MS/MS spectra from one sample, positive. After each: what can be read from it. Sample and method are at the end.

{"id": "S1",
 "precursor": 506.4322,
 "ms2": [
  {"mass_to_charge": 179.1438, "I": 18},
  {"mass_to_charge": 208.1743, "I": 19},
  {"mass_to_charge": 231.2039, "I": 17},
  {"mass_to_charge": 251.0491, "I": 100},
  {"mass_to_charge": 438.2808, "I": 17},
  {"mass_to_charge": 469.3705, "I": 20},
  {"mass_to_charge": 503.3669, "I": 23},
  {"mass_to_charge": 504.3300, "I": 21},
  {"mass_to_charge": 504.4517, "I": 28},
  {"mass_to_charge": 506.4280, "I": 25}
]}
Unassigned. RT = 9.5 min

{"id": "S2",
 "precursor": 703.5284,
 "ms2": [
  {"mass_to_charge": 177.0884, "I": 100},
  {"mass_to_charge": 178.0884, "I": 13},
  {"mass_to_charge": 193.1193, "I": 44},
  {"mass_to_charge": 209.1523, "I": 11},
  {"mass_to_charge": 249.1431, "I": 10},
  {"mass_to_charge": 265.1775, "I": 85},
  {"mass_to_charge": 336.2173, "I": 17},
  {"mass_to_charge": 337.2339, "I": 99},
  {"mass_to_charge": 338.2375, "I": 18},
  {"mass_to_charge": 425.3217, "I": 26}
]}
Ranked ion formulas (unconfirmed): C38H75N2O7S+ (94% of fragment height). RT = 9.7 min

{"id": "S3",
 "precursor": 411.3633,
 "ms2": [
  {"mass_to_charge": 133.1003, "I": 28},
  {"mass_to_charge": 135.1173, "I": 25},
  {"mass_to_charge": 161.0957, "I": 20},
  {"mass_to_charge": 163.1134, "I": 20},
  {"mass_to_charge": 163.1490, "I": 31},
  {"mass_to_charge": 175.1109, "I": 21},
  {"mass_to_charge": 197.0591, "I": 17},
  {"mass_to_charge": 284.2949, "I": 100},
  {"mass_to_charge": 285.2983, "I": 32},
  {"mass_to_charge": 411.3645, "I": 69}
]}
Tentative composition C29H47O+. This scan alone may not settle the call. Much of the strong signal is not assigned to this ion. RT = 9.7 min

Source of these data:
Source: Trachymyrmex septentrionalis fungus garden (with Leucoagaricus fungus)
MS platform: maXis
Study design: Fungus gardens of the ant Trachymyrmex septentrionalis were collected from colonies at several sites and extracted with dichloromethane-methanol. The study is a survey of fungus garden chemistry by LC-MS/MS, with solvent blanks and standard mixes as controls.
This injection: setting: Georgia (colony collection site); health: healthy; material: fungus garden; method: UPLC C18 reversed phase, maXis Q-TOF, ESI positive; latitude and longitude as deposited: 33.08 N, 81.77 W; extract: dichloromethane-methanol 2:1
Title: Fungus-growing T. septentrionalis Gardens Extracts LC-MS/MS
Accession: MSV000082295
